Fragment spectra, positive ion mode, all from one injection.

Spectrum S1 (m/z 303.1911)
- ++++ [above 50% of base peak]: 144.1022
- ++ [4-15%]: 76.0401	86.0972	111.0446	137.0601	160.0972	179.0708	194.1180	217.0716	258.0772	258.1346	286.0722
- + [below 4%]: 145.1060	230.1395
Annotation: C14H27N2O5+; most likely C14H26N2O5 as [M+H]+. No structure assigned. Class: Carboxylic acids and derivatives. (p = 0.81). Retention 460 s.
Peak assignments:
- 76.0401 C2H6NO2+
- 86.0972 C5H12N+
- 111.0446 C6H7O2+ loss of C8H20N2O3
- 137.0601 C8H9O2+ loss of C6H18N2O3
- 144.1022 C7H14NO2+ loss of C7H13NO3
- 160.0972 C7H14NO3+ loss of C7H13NO2
- 194.1180 C11H16NO2+ loss of C3H11NO3
- 258.1346 C12H20NO5+ loss of C2H7N

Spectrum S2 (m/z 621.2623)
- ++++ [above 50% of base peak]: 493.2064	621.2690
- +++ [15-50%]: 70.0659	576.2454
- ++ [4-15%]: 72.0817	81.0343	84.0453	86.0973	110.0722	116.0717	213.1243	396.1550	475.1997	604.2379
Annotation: Best ion formula, uncertain: C29H38N6NaO8+. Another ion of the same compound would help confirm this. (p = 0.58). Retention 470 s.
Peak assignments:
- 70.0659 C4H8N+
- 72.0817 C4H10N+
- 81.0343 C5H5O+
- 84.0453 C4H6NO+
- 86.0973 C5H12N+
- 110.0722 C5H8N3+
- 116.0717 C5H10NO2+
- 213.1243 C10H17N2O3+
- 396.1550 C19H23N3NaO5+
- 475.1997 C26H27N4O5+ loss of C3H11N2NaO3
- 576.2454 C28H35N5NaO7+ loss of CH3NO
- 621.2690 C29H38N6NaO8+ precursor

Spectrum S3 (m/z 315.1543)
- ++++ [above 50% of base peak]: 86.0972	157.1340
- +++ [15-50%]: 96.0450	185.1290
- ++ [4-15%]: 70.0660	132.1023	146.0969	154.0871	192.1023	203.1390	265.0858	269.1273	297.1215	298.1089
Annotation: Fragments with one fitting formula: 157.1340 C8H17N2O+, 154.0871 C8H12NO2+, 146.0969 C10H12N+, 132.1023 C6H14NO2+, 96.0450 C5H6NO+, 86.0972 C5H12N+, 70.0660 C4H8N+. Formula candidates: C14H23N2O6+ (84% of fragment height). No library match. Retention 469 s.

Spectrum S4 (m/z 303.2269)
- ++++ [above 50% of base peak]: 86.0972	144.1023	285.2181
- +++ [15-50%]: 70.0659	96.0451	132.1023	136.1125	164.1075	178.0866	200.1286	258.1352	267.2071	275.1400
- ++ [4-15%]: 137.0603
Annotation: Best ion formula, uncertain: C15H31N2O4+. (p = 0.55). Retention 467 s.
Peak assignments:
- 70.0659 C4H8N+
- 86.0972 C5H12N+
- 96.0451 C5H6NO+
- 132.1023 C6H14NO2+ loss of C9H17NO2
- 136.1125 C9H14N+ loss of C6H17NO4
- 137.0603 C8H9O2+ loss of C7H22N2O2
- 144.1023 C7H14NO2+ loss of C8H17NO2
- 164.1075 C10H14NO+ loss of C5H17NO3
- 200.1286 C10H18NO3+ loss of C5H13NO
- 267.2071 C15H27N2O2+ loss of 2 H2O
- 285.2181 C15H29N2O3+ loss of H2O

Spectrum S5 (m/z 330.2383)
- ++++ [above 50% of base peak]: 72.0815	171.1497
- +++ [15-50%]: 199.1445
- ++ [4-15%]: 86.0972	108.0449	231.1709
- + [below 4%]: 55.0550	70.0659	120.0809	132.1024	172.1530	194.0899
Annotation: C16H32N3O4+; most likely C16H31N3O4 as [M+H]+. No structure assigned. (p = 0.98). Retention 460 s.
Peak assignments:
- 72.0815 C4H10N+
- 86.0972 C5H12N+
- 108.0449 C6H6NO+
- 171.1497 C9H19N2O+ loss of C7H13NO3
- 199.1445 C10H19N2O2+ loss of C6H13NO2
- 231.1709 C11H23N2O3+ loss of C5H9NO
Possible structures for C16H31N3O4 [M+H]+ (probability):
- Val-Val-Leu, CC(C)CC(NC(=O)C(NC(=O)C(N)C(C)C)C(C)C)C(=O)O: 29%
- Val-Val-Ile, CCC(C)C(NC(=O)C(NC(=O)C(N)C(C)C)C(C)C)C(=O)O: 18%
- none of these: 53%

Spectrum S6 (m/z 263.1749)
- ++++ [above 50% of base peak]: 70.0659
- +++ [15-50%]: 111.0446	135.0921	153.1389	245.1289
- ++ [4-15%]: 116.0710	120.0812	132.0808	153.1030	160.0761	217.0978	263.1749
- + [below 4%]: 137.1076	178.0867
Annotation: Best ion formula, uncertain: C15H23N2O2+. May be an in-source fragment. (p = 0.71). Retention 470 s.
Peak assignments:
- 70.0659 C4H8N+ loss of C11H15NO2
- 111.0446 C6H7O2+ loss of C9H16N2
- 116.0710 C5H10NO2+ loss of C10H13N
- 120.0812 C8H10N+ loss of C7H13NO2
- 132.0808 C9H10N+ loss of C6H13NO2
- 135.0921 C8H11N2+ loss of C7H12O2
- 153.1030 C8H13N2O+ loss of C7H10O
- 153.1389 C9H17N2+ loss of C6H6O2
- 160.0761 C10H10NO+ loss of C5H13NO
- 263.1749 C15H23N2O2+ precursor

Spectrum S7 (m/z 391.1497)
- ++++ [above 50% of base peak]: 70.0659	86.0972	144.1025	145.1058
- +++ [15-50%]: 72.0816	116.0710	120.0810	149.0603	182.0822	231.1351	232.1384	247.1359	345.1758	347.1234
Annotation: Formula candidates: C19H23N2O7+ (72% of fragment height). The first would be C19H22N2O7 as [M+H]+. If C19H23N2O7+: fragments: 182.0822 C9H12NO3+, 149.0603 C9H9O2+, 144.1025 C7H14NO2+, 120.0810 C8H10N+, 116.0710 C5H10NO2+, 86.0972 C5H12N+, 72.0816 C4H10N+, 70.0659 C4H8N+. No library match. Retention 483 s.

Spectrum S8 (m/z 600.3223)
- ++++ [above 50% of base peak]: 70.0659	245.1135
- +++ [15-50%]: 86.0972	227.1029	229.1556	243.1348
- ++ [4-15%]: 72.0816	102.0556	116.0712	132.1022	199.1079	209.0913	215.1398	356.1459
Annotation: Best ion formula, uncertain: C27H46N5O10+. (p = 0.57). Retention 462 s.
Peak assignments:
- 70.0659 C4H8N+
- 72.0816 C4H10N+
- 86.0972 C5H12N+
- 102.0556 C4H8NO2+
- 116.0712 C5H10NO2+
- 132.1022 C6H14NO2+
- 199.1079 C9H15N2O3+
- 215.1398 C10H19N2O3+
- 227.1029 C10H15N2O4+
- 229.1556 C11H21N2O3+
- 243.1348 C11H19N2O4+
- 245.1135 C10H17N2O5+
- 356.1459 C15H22N3O7+

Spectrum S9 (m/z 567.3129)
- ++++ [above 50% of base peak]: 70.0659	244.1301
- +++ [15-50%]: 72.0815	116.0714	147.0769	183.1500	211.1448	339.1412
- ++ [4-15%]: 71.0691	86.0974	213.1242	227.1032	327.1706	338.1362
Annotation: Fragments with one fitting formula: 147.0769 C5H11N2O3+, 116.0714 C5H10NO2+, 86.0974 C5H12N+, 72.0815 C4H10N+, 70.0659 C4H8N+. Formula candidates: C26H43N6O8+ (90% of fragment height). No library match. Retention 481 s.

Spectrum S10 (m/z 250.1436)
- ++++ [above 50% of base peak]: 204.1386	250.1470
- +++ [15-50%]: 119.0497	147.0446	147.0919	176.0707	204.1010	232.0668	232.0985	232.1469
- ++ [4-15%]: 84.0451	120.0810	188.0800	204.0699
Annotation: Losses from the precursor: CH2O2 to 204.1386. Fragments with one fitting formula: 120.0810 C8H10N+, 84.0451 C4H6NO+. No confident formula. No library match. Retention 470 s.

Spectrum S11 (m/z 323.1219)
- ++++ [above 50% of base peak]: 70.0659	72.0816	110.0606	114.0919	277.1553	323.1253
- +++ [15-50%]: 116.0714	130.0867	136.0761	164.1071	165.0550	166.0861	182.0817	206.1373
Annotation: Fragments with one fitting formula: 136.0761 C8H10NO+, 130.0867 C6H12NO2+, 116.0714 C5H10NO2+, 114.0919 C6H12NO+, 110.0606 C6H8NO+, 72.0816 C4H10N+, 70.0659 C4H8N+. No confident formula. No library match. Retention 466 s.

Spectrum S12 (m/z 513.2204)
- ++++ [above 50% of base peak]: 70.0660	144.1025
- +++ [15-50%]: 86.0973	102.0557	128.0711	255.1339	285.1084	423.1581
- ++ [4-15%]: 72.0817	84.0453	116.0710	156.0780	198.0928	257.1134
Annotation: Fragments with one fitting formula: 144.1025 C7H14NO2+, 128.0711 C6H10NO2+, 116.0710 C5H10NO2+, 102.0557 C4H8NO2+, 86.0973 C5H12N+, 84.0453 C4H6NO+, 70.0660 C4H8N+. No confident formula. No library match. Retention 462 s.

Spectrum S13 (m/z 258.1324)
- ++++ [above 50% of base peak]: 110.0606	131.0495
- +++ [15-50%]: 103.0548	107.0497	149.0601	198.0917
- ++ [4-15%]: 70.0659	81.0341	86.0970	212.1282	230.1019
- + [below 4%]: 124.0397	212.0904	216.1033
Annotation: Fragments with one fitting formula: 110.0606 C6H8NO+, 107.0497 C7H7O+, 103.0548 C8H7+, 70.0659 C4H8N+. No confident formula. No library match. Retention 469 s.

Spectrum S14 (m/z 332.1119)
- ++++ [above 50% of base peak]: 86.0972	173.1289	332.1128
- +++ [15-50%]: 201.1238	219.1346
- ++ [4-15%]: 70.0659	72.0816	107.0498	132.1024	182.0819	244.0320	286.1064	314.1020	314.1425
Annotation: Composition C17H18NO6+; not identified further. Retention 469 s.

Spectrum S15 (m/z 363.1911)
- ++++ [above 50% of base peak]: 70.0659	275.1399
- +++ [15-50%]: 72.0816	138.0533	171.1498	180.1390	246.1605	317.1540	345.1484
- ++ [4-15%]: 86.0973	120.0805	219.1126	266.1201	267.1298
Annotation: Best ion formula, uncertain: C19H27N2O5+. (p = 0.56). Retention 481 s.
Peak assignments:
- 70.0659 C4H8N+
- 72.0816 C4H10N+
- 86.0973 C5H12N+
- 120.0805 C8H10N+
- 171.1498 C9H19N2O+ loss of C10H8O4
- 180.1390 C11H18NO+ loss of C8H9NO4
- 275.1399 C15H19N2O3+ loss of C4H8O2

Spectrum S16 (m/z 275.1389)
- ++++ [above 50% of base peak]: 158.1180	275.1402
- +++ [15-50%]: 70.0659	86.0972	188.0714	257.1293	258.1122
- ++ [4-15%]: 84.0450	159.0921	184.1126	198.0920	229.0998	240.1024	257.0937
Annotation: Composition C15H19N2O3+; not identified further. May be an in-source fragment. Retention 463 s.

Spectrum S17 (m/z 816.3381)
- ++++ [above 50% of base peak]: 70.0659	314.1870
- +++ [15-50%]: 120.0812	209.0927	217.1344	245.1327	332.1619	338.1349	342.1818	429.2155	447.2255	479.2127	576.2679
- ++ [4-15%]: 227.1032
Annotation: Fragments with one fitting formula: 120.0812 C8H10N+, 70.0659 C4H8N+. No confident formula. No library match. Retention 478 s.

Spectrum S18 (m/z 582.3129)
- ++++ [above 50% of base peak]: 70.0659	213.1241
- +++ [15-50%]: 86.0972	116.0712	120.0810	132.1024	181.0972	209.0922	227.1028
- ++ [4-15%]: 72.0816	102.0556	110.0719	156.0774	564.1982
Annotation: C27H44N5O9+; most likely C27H43N5O9 as [M+H]+. No structure assigned. (p = 0.84). Retention 466 s.
Peak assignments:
- 70.0659 C4H8N+
- 72.0816 C4H10N+
- 86.0972 C5H12N+
- 102.0556 C4H8NO2+
- 110.0719 C5H8N3+
- 116.0712 C5H10NO2+
- 120.0810 C8H10N+
- 132.1024 C6H14NO2+
- 156.0774 C6H10N3O2+
- 181.0972 C9H13N2O2+
- 209.0922 C10H13N2O3+
- 213.1241 C10H17N2O3+
- 227.1028 C10H15N2O4+

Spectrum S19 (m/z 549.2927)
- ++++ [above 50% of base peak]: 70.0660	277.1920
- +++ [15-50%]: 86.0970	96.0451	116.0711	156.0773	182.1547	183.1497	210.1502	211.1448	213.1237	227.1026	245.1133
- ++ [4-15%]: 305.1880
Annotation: Best ion formula, uncertain: C27H41N4O8+. (p = 0.56). Retention 481 s.
Peak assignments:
- 70.0660 C4H8N+
- 86.0970 C5H12N+
- 96.0451 C5H6NO+
- 116.0711 C5H10NO2+
- 156.0773 C6H10N3O2+
- 182.1547 C11H20NO+
- 183.1497 C10H19N2O+
- 210.1502 C12H20NO2+
- 211.1448 C11H19N2O2+
- 213.1237 C10H17N2O3+
- 277.1920 C16H25N2O2+
- 305.1880 C17H25N2O3+

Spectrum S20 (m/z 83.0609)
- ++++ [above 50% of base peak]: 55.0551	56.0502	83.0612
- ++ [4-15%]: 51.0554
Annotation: C4H7N2+; most likely C4H6N2 as [M+H]+. No structure assigned. Retention 478 s.

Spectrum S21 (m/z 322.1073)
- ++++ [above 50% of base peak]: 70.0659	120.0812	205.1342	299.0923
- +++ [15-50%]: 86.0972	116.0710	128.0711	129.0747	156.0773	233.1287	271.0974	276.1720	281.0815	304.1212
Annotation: Fragments with one fitting formula: 156.0773 C6H10N3O2+, 128.0711 C6H10NO2+, 120.0812 C8H10N+, 116.0710 C5H10NO2+, 86.0972 C5H12N+, 70.0659 C4H8N+. No confident formula. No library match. Retention 464 s.

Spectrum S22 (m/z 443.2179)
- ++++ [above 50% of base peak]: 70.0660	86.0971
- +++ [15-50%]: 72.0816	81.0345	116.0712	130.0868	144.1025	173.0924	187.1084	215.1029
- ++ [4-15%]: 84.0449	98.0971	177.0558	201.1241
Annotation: Fragments with one fitting formula: 173.0924 C7H13N2O3+, 144.1025 C7H14NO2+, 130.0868 C6H12NO2+, 116.0712 C5H10NO2+, 98.0971 C6H12N+, 86.0971 C5H12N+, 84.0449 C4H6NO+, 81.0345 C5H5O+, 72.0816 C4H10N+, 70.0660 C4H8N+. Formula candidates: C24H31N2O6+ (90% of fragment height). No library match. Retention 473 s.

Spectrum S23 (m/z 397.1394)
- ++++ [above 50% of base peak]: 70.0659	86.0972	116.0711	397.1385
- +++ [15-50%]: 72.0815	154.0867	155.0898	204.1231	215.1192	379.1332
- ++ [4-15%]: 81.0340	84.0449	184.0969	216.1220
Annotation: Fragments with one fitting formula: 154.0867 C8H12NO2+, 116.0711 C5H10NO2+, 86.0972 C5H12N+, 84.0449 C4H6NO+, 81.0340 C5H5O+, 72.0815 C4H10N+, 70.0659 C4H8N+. No confident formula. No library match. Retention 473 s.

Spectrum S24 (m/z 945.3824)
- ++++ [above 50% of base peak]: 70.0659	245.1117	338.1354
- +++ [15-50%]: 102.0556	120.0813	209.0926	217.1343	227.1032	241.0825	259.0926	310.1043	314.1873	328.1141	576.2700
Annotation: Fragments with one fitting formula: 120.0813 C8H10N+, 102.0556 C4H8NO2+, 70.0659 C4H8N+. No confident formula. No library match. Retention 471 s.

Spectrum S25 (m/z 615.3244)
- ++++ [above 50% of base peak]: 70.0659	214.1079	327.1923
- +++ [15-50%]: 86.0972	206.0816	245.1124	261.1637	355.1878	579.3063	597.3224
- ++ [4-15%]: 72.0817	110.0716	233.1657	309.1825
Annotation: Losses from the precursor: 2 H2O to 579.3063. Fragments with one fitting formula: 110.0716 C5H8N3+, 86.0972 C5H12N+, 70.0659 C4H8N+. No confident formula. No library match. Retention 460 s.

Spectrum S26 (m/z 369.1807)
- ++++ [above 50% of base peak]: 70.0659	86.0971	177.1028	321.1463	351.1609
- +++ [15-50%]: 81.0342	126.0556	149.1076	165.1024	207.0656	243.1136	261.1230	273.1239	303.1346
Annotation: Fragments with one fitting formula: 149.1076 C9H13N2+, 126.0556 C6H8NO2+, 86.0971 C5H12N+, 81.0342 C5H5O+, 70.0659 C4H8N+. No confident formula. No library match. Retention 466 s.

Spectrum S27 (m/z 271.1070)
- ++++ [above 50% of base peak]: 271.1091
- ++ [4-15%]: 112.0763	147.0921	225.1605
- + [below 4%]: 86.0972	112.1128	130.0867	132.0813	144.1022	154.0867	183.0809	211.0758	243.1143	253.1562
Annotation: Best ion formula, uncertain: C15H15N2O3+. A better scan would help confirm this. Retention 473 s.

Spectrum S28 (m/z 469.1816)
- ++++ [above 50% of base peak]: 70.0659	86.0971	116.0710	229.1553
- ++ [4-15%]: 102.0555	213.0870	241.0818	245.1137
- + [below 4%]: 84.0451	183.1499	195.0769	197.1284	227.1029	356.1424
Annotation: Fragments with one fitting formula: 116.0710 C5H10NO2+, 102.0555 C4H8NO2+, 86.0971 C5H12N+, 70.0659 C4H8N+. No confident formula. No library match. Retention 467 s.

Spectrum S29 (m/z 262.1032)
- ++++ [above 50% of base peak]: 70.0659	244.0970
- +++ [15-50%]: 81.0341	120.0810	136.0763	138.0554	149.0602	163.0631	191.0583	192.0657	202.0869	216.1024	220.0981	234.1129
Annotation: Fragments with one fitting formula: 136.0763 C8H10NO+, 120.0810 C8H10N+, 81.0341 C5H5O+, 70.0659 C4H8N+. No confident formula. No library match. Retention 476 s.

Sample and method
Source given for the study: cereal vinegar sediment (food)
Mass spectrometer: Q Exactive HF-X
Material: cereal vinegar sediment
Extract: 80% methanol
Method: positive mode, HSS T3, Q Exactive HF-X
Data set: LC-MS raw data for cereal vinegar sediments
Keywords: cereal vinegar sediment, LC-MS
